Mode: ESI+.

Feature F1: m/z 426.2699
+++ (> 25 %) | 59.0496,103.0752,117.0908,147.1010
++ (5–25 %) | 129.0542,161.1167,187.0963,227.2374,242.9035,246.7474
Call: Fragment formulas: 187.0963 C9H15O4+, 161.1167 C8H17O3+, 147.1010 C7H15O3+, 117.0908 C6H13O2+, 103.0752 C5H11O2+, 59.0496 C3H7O+. Tentative composition C19H40NO9+. Confidence 0.63. Retention 4.4 min.

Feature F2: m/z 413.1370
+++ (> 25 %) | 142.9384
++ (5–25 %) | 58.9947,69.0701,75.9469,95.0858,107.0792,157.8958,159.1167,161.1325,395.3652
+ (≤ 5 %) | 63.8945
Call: Small ions: 161.1325 C12H17+, 159.1167 C12H15+, 69.0701 C5H9+. Retention 4.2 min.

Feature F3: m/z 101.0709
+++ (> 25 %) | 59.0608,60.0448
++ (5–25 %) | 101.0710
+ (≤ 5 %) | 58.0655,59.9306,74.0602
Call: Losses from the precursor: C2H2O to 59.0608. Tentative composition C4H9N2O+. Confidence 0.88. Retention 8.8 min.

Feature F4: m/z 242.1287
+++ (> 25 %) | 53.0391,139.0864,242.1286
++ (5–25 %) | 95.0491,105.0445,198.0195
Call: Main product ions: 139.0864 C7H11N2O+, 105.0445 C6H5N2+, 95.0491 C6H7O+, 53.0391 C4H5+. C14H16N3O+; most likely C14H15N3O as [M+H]+. No structure assigned. Confidence 0.82. Retention 5.6 min.

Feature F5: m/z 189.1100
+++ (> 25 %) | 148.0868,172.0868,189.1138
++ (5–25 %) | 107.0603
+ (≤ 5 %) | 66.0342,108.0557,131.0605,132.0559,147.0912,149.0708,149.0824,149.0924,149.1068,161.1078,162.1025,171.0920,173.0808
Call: Small ions: 107.0603 C6H7N2+, 66.0342 C4H4N+. Retention 11.8 min.

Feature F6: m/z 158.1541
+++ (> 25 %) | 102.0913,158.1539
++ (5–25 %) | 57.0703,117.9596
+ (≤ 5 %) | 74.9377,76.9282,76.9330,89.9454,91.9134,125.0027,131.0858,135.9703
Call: Losses from the precursor: C4H8 to 102.0913. C9H20NO+; most likely C9H19NO as [M+H]+. No structure assigned. A better scan would help confirm this. Confidence 0.87. Retention 4.2 min.

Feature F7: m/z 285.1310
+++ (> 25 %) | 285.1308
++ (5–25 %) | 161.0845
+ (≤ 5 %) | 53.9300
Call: Composition C12H22NaO6+; not identified further. A better scan would help confirm this. Retention 4.0 min.

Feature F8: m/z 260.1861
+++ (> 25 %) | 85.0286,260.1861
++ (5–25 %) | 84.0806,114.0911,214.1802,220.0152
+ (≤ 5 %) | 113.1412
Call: Tentative composition C13H26NO4+. Confidence 0.83. Retention 2.8 min.

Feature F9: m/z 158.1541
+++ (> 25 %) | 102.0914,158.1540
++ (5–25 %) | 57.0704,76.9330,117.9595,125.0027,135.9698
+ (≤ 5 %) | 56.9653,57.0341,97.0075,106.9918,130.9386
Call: Losses from the precursor: C4H8 to 102.0914. Peaks explained: 102.0914 C5H12NO+, 57.0704 C4H9+, 57.0341 C3H5O+. C9H20NO+; most likely C9H19NO as [M+H]+. No structure assigned. Confidence 0.88. Retention 2.5 min.

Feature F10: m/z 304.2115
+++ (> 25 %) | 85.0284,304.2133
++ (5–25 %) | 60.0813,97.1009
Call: Fragments: 97.1009 C7H13+, 85.0284 C4H5O2+, 60.0813 C3H10N+. Probably CAR 8:0;O, C15H29NO5, as [M+H]+. Confidence 0.79. Retention 2.9 min.

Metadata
Organism: Homo sapiens
Instrument: Q Exactive
Study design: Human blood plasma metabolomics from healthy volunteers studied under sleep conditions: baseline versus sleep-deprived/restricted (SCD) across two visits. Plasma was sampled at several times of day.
This injection: clinical group: sleep deprivation; material: blood plasma; sampling clock time: 5:20; method: C18 positive mode Q Exactive; time: Visit1; extract: methanol-water (4:1)
Study: ONR Primary - Human-Plasma
Tags: GNPS, metabolomics, sleep, humans
